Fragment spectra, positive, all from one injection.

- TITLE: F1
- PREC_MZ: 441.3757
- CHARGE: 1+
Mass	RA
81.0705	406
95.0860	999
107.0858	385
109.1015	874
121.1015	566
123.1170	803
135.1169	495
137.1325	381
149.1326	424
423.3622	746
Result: Fragments with one fitting formula: 149.1326 C11H17+, 137.1325 C10H17+, 135.1169 C10H15+, 123.1170 C9H15+, 109.1015 C8H13+, 107.0858 C8H11+, 95.0860 C7H11+, 81.0705 C6H9+. Formula: undetermined. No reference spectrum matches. RT = 8.5 min

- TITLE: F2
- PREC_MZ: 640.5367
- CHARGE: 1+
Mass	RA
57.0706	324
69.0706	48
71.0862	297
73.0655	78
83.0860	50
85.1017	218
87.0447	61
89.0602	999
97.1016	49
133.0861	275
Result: Fragments with one fitting formula: 89.0602 C4H9O2+, 87.0447 C4H7O2+, 85.1017 C6H13+, 83.0860 C6H11+, 73.0655 C4H9O+, 71.0862 C5H11+. Possible markers: 89.0602 (polyethylene glycol unit). Formula: undetermined. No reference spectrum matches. RT = 8.7 min

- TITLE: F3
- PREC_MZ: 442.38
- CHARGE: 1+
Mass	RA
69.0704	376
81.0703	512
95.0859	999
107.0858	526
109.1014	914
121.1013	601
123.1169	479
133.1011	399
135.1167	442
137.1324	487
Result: Fragments with one fitting formula: 137.1324 C10H17+, 135.1167 C10H15+, 123.1169 C9H15+, 109.1014 C8H13+, 107.0858 C8H11+, 95.0859 C7H11+, 81.0703 C6H9+, 69.0704 C5H9+. Formula: undetermined. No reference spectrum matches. RT = 8.8 min

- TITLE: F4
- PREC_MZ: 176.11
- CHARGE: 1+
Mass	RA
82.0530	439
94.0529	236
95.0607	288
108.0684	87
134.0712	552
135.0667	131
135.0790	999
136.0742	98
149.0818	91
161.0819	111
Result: Formula: undetermined. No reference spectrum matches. RT = 8.8 min

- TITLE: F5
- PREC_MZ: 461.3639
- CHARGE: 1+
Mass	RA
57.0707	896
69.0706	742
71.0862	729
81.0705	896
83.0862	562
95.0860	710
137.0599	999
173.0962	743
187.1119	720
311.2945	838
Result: Fragments with one fitting formula: 95.0860 C7H11+, 83.0862 C6H11+, 81.0705 C6H9+, 71.0862 C5H11+, 69.0706 C5H9+. Formula: undetermined. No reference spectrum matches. RT = 8.6 min

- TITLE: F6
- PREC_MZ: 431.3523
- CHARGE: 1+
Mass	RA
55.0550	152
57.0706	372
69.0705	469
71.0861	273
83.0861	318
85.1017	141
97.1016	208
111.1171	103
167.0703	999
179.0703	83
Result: Fragments with one fitting formula: 111.1171 C8H15+, 97.1016 C7H13+, 85.1017 C6H13+, 83.0861 C6H11+, 71.0861 C5H11+, 69.0705 C5H9+. Formula: undetermined. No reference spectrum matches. RT = 8.9 min

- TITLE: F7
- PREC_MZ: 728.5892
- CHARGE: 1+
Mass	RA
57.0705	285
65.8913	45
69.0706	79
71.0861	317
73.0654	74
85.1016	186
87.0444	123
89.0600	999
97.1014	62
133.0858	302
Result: Fragments with one fitting formula: 97.1014 C7H13+, 89.0600 C4H9O2+, 87.0444 C4H7O2+, 85.1016 C6H13+, 73.0654 C4H9O+, 71.0861 C5H11+, 69.0706 C5H9+, 57.0705 C4H9+. Possible markers: 89.0600 (polyethylene glycol unit). Formula: undetermined. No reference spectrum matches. RT = 8.8 min

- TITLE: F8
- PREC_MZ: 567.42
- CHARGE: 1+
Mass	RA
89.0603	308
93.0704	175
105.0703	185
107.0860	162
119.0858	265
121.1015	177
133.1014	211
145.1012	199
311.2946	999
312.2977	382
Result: Fragments with one fitting formula: 145.1012 C11H13+, 119.0858 C9H11+, 107.0860 C8H11+, 105.0703 C8H9+, 93.0704 C7H9+, 89.0603 C4H9O2+. Possible markers: 89.0603 (polyethylene glycol unit). Formula: undetermined. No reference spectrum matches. RT = 8.5 min

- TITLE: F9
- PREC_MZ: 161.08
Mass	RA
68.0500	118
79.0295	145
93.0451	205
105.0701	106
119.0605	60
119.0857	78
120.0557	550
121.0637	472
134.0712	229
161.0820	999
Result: Fragments with one fitting formula: 93.0451 C5H5N2+, 79.0295 C4H3N2+, 68.0500 C4H6N+. Formula: undetermined. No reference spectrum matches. RT = 8.8 min

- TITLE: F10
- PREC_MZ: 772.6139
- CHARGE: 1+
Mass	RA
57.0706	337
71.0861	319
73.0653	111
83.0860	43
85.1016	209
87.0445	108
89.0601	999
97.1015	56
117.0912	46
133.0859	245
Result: Fragments with one fitting formula: 97.1015 C7H13+, 89.0601 C4H9O2+, 87.0445 C4H7O2+, 85.1016 C6H13+, 73.0653 C4H9O+, 71.0861 C5H11+, 57.0706 C4H9+. Possible markers: 89.0601 (polyethylene glycol unit). Formula: undetermined. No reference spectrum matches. RT = 8.6 min

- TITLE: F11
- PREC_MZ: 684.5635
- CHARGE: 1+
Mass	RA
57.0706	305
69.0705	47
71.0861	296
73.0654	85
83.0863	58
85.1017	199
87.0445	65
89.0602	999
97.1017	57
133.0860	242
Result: Fragments with one fitting formula: 97.1017 C7H13+, 89.0602 C4H9O2+, 87.0445 C4H7O2+, 85.1017 C6H13+, 83.0863 C6H11+, 73.0654 C4H9O+, 71.0861 C5H11+. Possible markers: 89.0602 (polyethylene glycol unit). Formula: undetermined. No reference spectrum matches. RT = 8.7 min

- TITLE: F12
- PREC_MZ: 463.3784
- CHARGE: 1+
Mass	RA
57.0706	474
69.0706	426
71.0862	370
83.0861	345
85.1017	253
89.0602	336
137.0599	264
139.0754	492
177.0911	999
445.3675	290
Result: Fragments with one fitting formula: 89.0602 C4H9O2+, 85.1017 C6H13+, 83.0861 C6H11+, 71.0862 C5H11+, 69.0706 C5H9+. Possible markers: 89.0602 (polyethylene glycol unit). Formula: undetermined. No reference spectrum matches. RT = 8.9 min

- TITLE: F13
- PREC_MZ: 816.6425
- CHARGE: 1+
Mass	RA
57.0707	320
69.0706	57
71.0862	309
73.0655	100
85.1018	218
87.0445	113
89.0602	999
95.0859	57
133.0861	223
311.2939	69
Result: Fragments with one fitting formula: 95.0859 C7H11+, 89.0602 C4H9O2+, 87.0445 C4H7O2+, 85.1018 C6H13+, 73.0655 C4H9O+, 71.0862 C5H11+, 69.0706 C5H9+. Possible markers: 89.0602 (polyethylene glycol unit). Formula: undetermined. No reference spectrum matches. RT = 8.8 min

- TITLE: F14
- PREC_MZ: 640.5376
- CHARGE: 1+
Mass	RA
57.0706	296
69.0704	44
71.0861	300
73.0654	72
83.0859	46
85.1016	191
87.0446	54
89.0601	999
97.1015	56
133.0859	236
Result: Fragments with one fitting formula: 97.1015 C7H13+, 89.0601 C4H9O2+, 87.0446 C4H7O2+, 85.1016 C6H13+, 73.0654 C4H9O+, 71.0861 C5H11+, 57.0706 C4H9+. Possible markers: 89.0601 (polyethylene glycol unit). Formula: undetermined. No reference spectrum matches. RT = 8.7 min

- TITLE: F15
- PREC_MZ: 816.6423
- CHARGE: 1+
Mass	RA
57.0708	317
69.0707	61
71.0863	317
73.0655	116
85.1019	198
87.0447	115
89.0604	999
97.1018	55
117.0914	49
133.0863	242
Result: Fragments with one fitting formula: 97.1018 C7H13+, 89.0604 C4H9O2+, 87.0447 C4H7O2+, 85.1019 C6H13+. Possible markers: 89.0604 (polyethylene glycol unit). Formula: undetermined. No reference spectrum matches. RT = 8.6 min

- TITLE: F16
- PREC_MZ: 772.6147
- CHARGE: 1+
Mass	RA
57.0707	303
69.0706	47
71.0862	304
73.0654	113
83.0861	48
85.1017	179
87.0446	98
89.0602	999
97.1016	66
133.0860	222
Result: Fragments with one fitting formula: 97.1016 C7H13+, 89.0602 C4H9O2+, 87.0446 C4H7O2+, 85.1017 C6H13+, 73.0654 C4H9O+, 71.0862 C5H11+. Possible markers: 89.0602 (polyethylene glycol unit). Formula: undetermined. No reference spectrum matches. RT = 8.7 min

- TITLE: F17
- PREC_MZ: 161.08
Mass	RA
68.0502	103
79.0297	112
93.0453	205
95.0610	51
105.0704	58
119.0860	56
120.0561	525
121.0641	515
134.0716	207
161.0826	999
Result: Fragments with one fitting formula: 95.0610 C5H7N2+, 93.0453 C5H5N2+, 79.0297 C4H3N2+. Formula: undetermined. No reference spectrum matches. RT = 8.8 min

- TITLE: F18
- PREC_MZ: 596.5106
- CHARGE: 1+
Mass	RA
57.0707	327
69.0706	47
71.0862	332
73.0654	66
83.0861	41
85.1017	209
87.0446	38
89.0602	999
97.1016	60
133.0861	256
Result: Fragments with one fitting formula: 97.1016 C7H13+, 89.0602 C4H9O2+, 85.1017 C6H13+, 73.0654 C4H9O+, 71.0862 C5H11+. Possible markers: 89.0602 (polyethylene glycol unit). Formula: undetermined. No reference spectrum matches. RT = 8.7 min

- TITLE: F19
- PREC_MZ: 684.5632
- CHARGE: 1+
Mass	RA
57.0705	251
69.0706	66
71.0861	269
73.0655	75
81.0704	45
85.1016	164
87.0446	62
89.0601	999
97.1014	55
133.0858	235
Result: Fragments with one fitting formula: 97.1014 C7H13+, 89.0601 C4H9O2+, 87.0446 C4H7O2+, 85.1016 C6H13+, 73.0655 C4H9O+, 71.0861 C5H11+, 69.0706 C5H9+, 57.0705 C4H9+. Possible markers: 89.0601 (polyethylene glycol unit). Formula: undetermined. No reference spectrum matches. RT = 8.8 min

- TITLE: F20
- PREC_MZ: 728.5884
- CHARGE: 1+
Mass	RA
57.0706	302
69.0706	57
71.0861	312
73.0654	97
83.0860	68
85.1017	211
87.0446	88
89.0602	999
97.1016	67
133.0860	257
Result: Fragments with one fitting formula: 97.1016 C7H13+, 89.0602 C4H9O2+, 87.0446 C4H7O2+, 85.1017 C6H13+, 83.0860 C6H11+, 73.0654 C4H9O+, 71.0861 C5H11+, 69.0706 C5H9+. Possible markers: 89.0602 (polyethylene glycol unit). Formula: undetermined. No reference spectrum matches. RT = 8.7 min

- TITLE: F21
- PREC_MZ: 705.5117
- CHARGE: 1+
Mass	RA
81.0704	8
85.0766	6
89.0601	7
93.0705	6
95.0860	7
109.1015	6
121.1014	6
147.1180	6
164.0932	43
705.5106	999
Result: Fragments with one fitting formula: 164.0932 C7H10N5+, 109.1015 C8H13+, 95.0860 C7H11+, 93.0705 C7H9+, 89.0601 C4H9O2+, 85.0766 C4H9N2+, 81.0704 C6H9+. Possible markers: 89.0601 (polyethylene glycol unit). Formula: undetermined. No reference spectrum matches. RT = 8.5 min

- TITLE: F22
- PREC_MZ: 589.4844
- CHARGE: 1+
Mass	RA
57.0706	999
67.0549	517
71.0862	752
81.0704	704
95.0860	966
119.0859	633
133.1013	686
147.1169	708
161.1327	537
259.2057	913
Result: Fragments with one fitting formula: 161.1327 C12H17+, 147.1169 C11H15+, 119.0859 C9H11+, 95.0860 C7H11+, 81.0704 C6H9+, 71.0862 C5H11+, 67.0549 C5H7+. Formula: undetermined. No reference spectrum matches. RT = 8.5 min

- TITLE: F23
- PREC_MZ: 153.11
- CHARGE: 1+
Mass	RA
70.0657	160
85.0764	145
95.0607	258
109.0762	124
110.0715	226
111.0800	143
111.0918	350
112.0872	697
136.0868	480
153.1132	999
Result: Fragments with one fitting formula: 85.0764 C4H9N2+, 70.0657 C4H8N+. Possible markers: 70.0657 (proline immonium). Formula: undetermined. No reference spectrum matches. RT = 8.9 min

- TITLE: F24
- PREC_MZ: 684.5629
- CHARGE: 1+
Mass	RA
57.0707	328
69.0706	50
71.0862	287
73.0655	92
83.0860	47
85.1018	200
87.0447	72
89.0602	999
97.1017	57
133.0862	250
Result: Fragments with one fitting formula: 97.1017 C7H13+, 89.0602 C4H9O2+, 87.0447 C4H7O2+, 85.1018 C6H13+, 73.0655 C4H9O+, 71.0862 C5H11+. Possible markers: 89.0602 (polyethylene glycol unit). Formula: undetermined. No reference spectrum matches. RT = 8.6 min

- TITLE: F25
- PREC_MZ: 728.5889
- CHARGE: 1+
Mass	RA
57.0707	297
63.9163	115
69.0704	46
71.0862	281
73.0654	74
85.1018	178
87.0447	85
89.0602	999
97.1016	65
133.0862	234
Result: Fragments with one fitting formula: 97.1016 C7H13+, 89.0602 C4H9O2+, 87.0447 C4H7O2+, 85.1018 C6H13+, 73.0654 C4H9O+, 71.0862 C5H11+. Possible markers: 89.0602 (polyethylene glycol unit). Formula: undetermined. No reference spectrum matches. RT = 8.8 min

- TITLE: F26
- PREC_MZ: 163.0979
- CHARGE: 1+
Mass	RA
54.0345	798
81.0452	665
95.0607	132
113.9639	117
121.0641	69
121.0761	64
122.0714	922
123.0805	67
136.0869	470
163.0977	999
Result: Fragments with one fitting formula: 136.0869 C7H10N3+, 123.0805 C8H11O+, 122.0714 C6H8N3+, 121.0761 C7H9N2+, 95.0607 C5H7N2+, 81.0452 C4H5N2+. Formula: undetermined. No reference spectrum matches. RT = 8.8 min

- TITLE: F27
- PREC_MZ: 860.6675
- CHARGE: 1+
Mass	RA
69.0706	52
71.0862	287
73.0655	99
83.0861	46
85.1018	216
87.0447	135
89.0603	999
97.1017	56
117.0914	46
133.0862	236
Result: Fragments with one fitting formula: 97.1017 C7H13+, 89.0603 C4H9O2+, 87.0447 C4H7O2+, 85.1018 C6H13+, 73.0655 C4H9O+, 71.0862 C5H11+, 69.0706 C5H9+. Possible markers: 89.0603 (polyethylene glycol unit). Formula: undetermined. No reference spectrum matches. RT = 8.6 min

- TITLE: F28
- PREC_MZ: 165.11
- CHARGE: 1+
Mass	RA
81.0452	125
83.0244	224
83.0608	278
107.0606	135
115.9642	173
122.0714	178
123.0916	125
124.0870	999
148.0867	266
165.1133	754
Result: Fragments with one fitting formula: 83.0608 C4H7N2+. Formula: undetermined. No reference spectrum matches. RT = 8.9 min

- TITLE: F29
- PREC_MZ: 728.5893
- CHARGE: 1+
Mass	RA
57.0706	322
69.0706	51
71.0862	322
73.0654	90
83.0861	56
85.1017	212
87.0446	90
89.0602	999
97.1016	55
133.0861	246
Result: Fragments with one fitting formula: 97.1016 C7H13+, 89.0602 C4H9O2+, 87.0446 C4H7O2+, 85.1017 C6H13+, 83.0861 C6H11+, 73.0654 C4H9O+, 71.0862 C5H11+, 69.0706 C5H9+. Possible markers: 89.0602 (polyethylene glycol unit). Formula: undetermined. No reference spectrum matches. RT = 8.6 min

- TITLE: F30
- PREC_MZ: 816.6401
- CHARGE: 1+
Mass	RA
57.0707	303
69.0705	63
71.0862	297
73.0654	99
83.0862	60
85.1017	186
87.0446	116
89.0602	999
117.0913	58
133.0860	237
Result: Fragments with one fitting formula: 117.0913 C6H13O2+, 89.0602 C4H9O2+, 87.0446 C4H7O2+, 85.1017 C6H13+, 83.0862 C6H11+, 73.0654 C4H9O+, 71.0862 C5H11+, 69.0705 C5H9+. Possible markers: 89.0602 (polyethylene glycol unit). Formula: undetermined. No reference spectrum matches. RT = 8.7 min

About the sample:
Source: Euphorbiaceae
MS platform: Q-Exactive Plus
Preparation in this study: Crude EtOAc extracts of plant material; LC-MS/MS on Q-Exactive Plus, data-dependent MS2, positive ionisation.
Setting: New Caledonia
Material: plant crude extract
Extract: ethyl acetate
Method: Q-Exactive Plus, ddMS2, positive mode
Dataset: New Caledonian Euphorbiaceae part2
Repository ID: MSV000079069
